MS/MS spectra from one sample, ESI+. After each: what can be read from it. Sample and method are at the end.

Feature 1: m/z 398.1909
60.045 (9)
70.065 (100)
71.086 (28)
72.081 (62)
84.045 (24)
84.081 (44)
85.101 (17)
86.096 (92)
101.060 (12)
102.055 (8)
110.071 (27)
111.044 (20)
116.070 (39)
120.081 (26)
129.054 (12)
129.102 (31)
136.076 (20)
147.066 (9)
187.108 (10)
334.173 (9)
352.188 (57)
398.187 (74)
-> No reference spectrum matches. Candidate ion formulas, none certain: C18H28N3O7+ 0.30. Fragments with one fitting formula: 136.076 C8H10NO+, 129.102 C6H13N2O+, 120.081 C8H10N+, 116.070 C5H10NO2+, 111.044 C6H7O2+, 110.071 C5H8N3+, 102.055 C4H8NO2+, 101.060 C5H9O2+, 86.096 C5H12N+, 85.101 C6H13+, 84.081 C5H10N+, 84.045 C4H6NO+, 72.081 C4H10N+, 71.086 C5H11+, 70.065 C4H8N+, 60.045 C2H6NO+. Possible markers: 136.076 (tyrosine immonium), 120.081 (phenylalanine immonium), 110.071 (histidine immonium). RT 112 s.

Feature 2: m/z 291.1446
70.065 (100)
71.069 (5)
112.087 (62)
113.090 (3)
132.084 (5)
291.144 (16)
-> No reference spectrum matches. Candidate ion formulas, none certain: C14H19N4O3+ 0.78. If right, neutral C14H18N4O3, [M+H]+. Under C14H19N4O3+: assigned ions: 112.087 C5H10N3+, 70.065 C4H8N+. RT 113 s.

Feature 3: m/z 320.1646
56.050 (6) C3H6N+
70.065 (100) C4H8N+
72.081 (28) C4H10N+
84.044 (6) C4H6NO+
84.081 (37) C5H10N+
86.096 (93) C5H12N+
102.055 (7) C4H8NO2+
104.053 (16) C4H10NS+
110.071 (15) C5H8N3+
113.071 (17) C5H9N2O+
116.071 (62) C5H10NO2+
120.081 (30) C8H10N+
127.087 (36) C6H11N2O+
129.102 (22) C6H13N2O+
143.118 (64) C7H15N2O+
148.111 (5) C10H14N+
150.058 (35) C5H12NO2S+
155.081 (14) C7H11N2O2+
161.074 (6) C6H13N2OS+
171.112 (6) C8H15N2O2+
175.086 (5) C10H11N2O+
177.102 (17) C10H13N2O+
-> C13H26N3O4S+; most likely C13H25N3O4S as [M+H]+. No structure assigned. A better scan would help confirm this. (p = 0.88). RT 112 s.
Chance of each structure for C13H25N3O4S [M+H]+: Gly-Leu-Met, CSCCC(NC(=O)C(CC(C)C)NC(=O)CN)C(=O)O (0.17); Gly-Ile-Met, CCC(C)C(NC(=O)CN)C(=O)NC(CCSC)C(=O)O (0.03); not listed (0.80)

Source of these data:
Organism or sample type: Mus musculus
MS platform: Q Exactive
Run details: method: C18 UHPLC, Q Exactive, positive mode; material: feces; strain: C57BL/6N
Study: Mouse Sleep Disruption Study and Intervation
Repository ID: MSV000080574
